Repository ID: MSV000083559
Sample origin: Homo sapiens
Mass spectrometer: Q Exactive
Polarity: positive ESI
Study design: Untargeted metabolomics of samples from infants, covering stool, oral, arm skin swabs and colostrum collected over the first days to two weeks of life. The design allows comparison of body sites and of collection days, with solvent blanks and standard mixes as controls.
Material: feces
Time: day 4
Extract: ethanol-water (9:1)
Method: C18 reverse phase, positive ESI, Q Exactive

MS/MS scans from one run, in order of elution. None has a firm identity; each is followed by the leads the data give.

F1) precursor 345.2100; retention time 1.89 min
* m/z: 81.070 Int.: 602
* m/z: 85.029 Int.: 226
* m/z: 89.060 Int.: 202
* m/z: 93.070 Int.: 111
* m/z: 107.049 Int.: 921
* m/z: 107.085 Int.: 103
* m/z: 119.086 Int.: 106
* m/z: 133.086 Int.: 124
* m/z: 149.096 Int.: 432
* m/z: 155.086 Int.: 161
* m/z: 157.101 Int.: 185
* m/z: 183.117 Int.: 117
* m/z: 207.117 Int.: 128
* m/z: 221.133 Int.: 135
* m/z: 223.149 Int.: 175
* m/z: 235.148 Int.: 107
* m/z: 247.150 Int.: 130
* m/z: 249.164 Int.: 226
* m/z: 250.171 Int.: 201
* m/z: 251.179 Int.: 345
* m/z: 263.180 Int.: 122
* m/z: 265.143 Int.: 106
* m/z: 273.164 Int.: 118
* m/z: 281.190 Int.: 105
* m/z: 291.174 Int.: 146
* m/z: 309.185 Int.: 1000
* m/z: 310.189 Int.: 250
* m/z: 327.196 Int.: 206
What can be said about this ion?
Small ions: 157.101 C12H13+, 155.086 C12H11+, 119.086 C9H11+, 107.085 C8H11+, 93.070 C7H9+, 89.060 C4H9O2+, 85.029 C4H5O2+, 81.070 C6H9+. Often a marker: 89.060 (polyethylene glycol unit); isomers are possible.

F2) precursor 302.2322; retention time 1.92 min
* m/z: 60.081 Int.: 29 [C3H10N+]
* m/z: 69.070 Int.: 36 [C5H9+]
* m/z: 70.065 Int.: 28 [C4H8N+]
* m/z: 81.070 Int.: 121 [C6H9+]
* m/z: 85.029 Int.: 60 [C4H5O2+]
* m/z: 95.049 Int.: 43 [C6H7O+]
* m/z: 95.086 Int.: 18 [C7H11+]
* m/z: 97.065 Int.: 20 [C6H9O+]
* m/z: 99.044 Int.: 24 [C5H7O2+]
* m/z: 99.081 Int.: 176 [C6H11O+]
* m/z: 114.055 Int.: 32 [C5H8NO2+ loss of C11H24O2]
* m/z: 116.071 Int.: 35 [C5H10NO2+ loss of C11H22O2]
* m/z: 123.044 Int.: 17 [C7H7O2+ loss of C9H25NO2]
* m/z: 132.081 Int.: 28 [C9H10N+ loss of C7H22O4]
* m/z: 137.060 Int.: 34 [C8H9O2+ loss of C8H23NO2]
* m/z: 141.091 Int.: 24 [C8H13O2+ loss of C8H19NO2]
* m/z: 144.081 Int.: 19 [C10H10N+ loss of C6H22O4]
* m/z: 151.039 Int.: 30
* m/z: 153.091 Int.: 21 [C9H13O2+ loss of C7H19NO2]
* m/z: 159.092 Int.: 130
* m/z: 160.133 Int.: 23 [C8H18NO2+ loss of C8H14O2]
* m/z: 170.060 Int.: 40
* m/z: 188.165 Int.: 38 [C10H22NO2+ loss of C6H10O2]
* m/z: 243.122 Int.: 18
* m/z: 267.122 Int.: 33
* m/z: 285.123 Int.: 74
* m/z: 286.127 Int.: 16
* m/z: 302.231 Int.: 1000 [precursor]
What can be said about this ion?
Ion formula probably C16H32NO4+. This ion alone may not settle the call. Estimated probability 0.54.

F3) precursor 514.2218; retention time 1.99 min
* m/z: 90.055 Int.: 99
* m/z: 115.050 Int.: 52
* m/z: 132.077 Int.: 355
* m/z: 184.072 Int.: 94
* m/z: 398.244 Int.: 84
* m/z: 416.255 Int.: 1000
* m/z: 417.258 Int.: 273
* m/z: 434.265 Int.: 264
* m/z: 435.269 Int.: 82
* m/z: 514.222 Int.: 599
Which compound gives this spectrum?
Precursor loses SO3 to 434.265. Small ions: 115.050 C4H7N2O2+, 90.055 C3H8NO2+. Tentative formulas, best first: C23H36N3O8S+ (score 0.09, explains 86%).

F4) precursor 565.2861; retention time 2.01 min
* m/z: 87.044 Int.: 68 [C4H7O2+]
* m/z: 89.060 Int.: 509 [C4H9O2+]
* m/z: 90.063 Int.: 31
* m/z: 126.022 Int.: 21
* m/z: 133.086 Int.: 301 [C6H13O3+]
* m/z: 134.090 Int.: 23
* m/z: 167.071 Int.: 22 [C9H11O3+]
* m/z: 177.112 Int.: 87 [C8H17O4+]
* m/z: 565.284 Int.: 1000 [precursor]
Annotation?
Ion formula probably C24H46NaO13+. This ion alone may not settle the call. Estimated probability 0.54.

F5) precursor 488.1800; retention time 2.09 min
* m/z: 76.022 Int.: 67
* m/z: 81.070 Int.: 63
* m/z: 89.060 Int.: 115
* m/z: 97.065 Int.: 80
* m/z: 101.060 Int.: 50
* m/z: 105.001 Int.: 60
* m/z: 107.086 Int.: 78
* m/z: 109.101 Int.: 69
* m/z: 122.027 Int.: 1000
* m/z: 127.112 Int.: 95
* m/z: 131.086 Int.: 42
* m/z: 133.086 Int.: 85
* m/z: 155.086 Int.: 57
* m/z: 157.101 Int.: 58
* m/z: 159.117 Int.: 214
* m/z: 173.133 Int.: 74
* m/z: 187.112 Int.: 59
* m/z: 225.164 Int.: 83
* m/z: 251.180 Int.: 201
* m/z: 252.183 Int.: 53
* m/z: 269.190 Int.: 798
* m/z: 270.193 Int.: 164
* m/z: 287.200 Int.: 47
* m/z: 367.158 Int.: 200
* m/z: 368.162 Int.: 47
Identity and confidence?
Small ions: 173.133 C13H17+, 159.117 C12H15+, 157.101 C12H13+, 155.086 C12H11+, 109.101 C8H13+, 107.086 C8H11+, 97.065 C6H9O+, 89.060 C4H9O2+, 81.070 C6H9+.

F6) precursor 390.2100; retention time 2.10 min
* m/z: 57.070 Int.: 128 [C4H9+]
* m/z: 71.086 Int.: 129 [C5H11+]
* m/z: 81.070 Int.: 90 [C6H9+]
* m/z: 87.044 Int.: 76 [C4H7O2+]
* m/z: 89.060 Int.: 327
* m/z: 95.049 Int.: 67 [C6H7O+]
* m/z: 95.086 Int.: 87 [C7H11+]
* m/z: 97.065 Int.: 128 [C6H9O+]
* m/z: 107.086 Int.: 125 [C8H11+]
* m/z: 109.065 Int.: 95 [C7H9O+]
* m/z: 111.044 Int.: 65 [C6H7O2+]
* m/z: 122.027 Int.: 432 [C3H8NO2S+]
* m/z: 131.049 Int.: 71 [C9H7O+]
* m/z: 131.086 Int.: 72 [C10H11+]
* m/z: 133.086 Int.: 118
* m/z: 145.102 Int.: 67 [C11H13+]
* m/z: 149.024 Int.: 1000 [C8H5O3+]
* m/z: 155.086 Int.: 78 [C12H11+]
* m/z: 157.101 Int.: 67 [C12H13+]
* m/z: 159.117 Int.: 329 [C12H15+]
* m/z: 167.034 Int.: 131
* m/z: 167.071 Int.: 68 [C9H11O3+]
* m/z: 173.133 Int.: 132 [C13H17+]
* m/z: 187.112 Int.: 73 [C13H15O+]
* m/z: 225.164 Int.: 147 [C17H21+ loss of C5H11NO3S]
* m/z: 251.180 Int.: 192 [C19H23+ loss of C3H9NO3S]
* m/z: 269.190 Int.: 441 [C19H25O+ loss of C3H7NO2S]
* m/z: 270.194 Int.: 103
Best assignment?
C22H32NO3S+; most likely C22H31NO3S as [M+H]+. No structure assigned. Estimated probability 0.78.

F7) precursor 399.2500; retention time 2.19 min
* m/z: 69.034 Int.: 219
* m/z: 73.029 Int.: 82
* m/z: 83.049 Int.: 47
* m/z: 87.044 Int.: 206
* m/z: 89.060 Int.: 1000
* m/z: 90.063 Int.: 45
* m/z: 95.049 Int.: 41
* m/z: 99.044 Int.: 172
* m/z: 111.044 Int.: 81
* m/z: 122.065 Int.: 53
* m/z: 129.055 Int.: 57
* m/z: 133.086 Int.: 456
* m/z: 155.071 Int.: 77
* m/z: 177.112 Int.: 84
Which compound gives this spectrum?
Small ions: 155.071 C8H11O3+, 89.060 C4H9O2+, 87.044 C4H7O2+, 73.029 C3H5O2+, 69.034 C4H5O+. Often a marker: 89.060 (polyethylene glycol unit); isomers are possible. Tentative formulas, best first: C20H35N2O6+ (score 0.43, explains 90%); C18H40O7P+ (score 0.10, explains 90%).

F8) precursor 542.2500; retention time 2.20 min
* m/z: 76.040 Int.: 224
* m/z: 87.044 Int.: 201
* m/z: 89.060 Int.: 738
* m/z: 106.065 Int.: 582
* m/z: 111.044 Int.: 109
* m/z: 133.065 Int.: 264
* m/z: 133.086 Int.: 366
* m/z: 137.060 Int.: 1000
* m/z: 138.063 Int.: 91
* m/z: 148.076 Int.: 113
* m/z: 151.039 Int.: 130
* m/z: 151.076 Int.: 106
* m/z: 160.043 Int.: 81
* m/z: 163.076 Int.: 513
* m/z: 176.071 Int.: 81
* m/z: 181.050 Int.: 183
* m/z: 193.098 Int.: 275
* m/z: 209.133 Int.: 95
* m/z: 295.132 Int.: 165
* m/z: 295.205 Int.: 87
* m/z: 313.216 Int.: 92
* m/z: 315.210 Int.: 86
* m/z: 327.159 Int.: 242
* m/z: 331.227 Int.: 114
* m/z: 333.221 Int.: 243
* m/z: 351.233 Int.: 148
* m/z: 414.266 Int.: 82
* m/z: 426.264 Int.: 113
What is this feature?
Small ions: 106.065 C7H8N+, 89.060 C4H9O2+, 87.044 C4H7O2+, 76.040 C2H6NO2+. Often a marker: 89.060 (polyethylene glycol unit); isomers are possible.
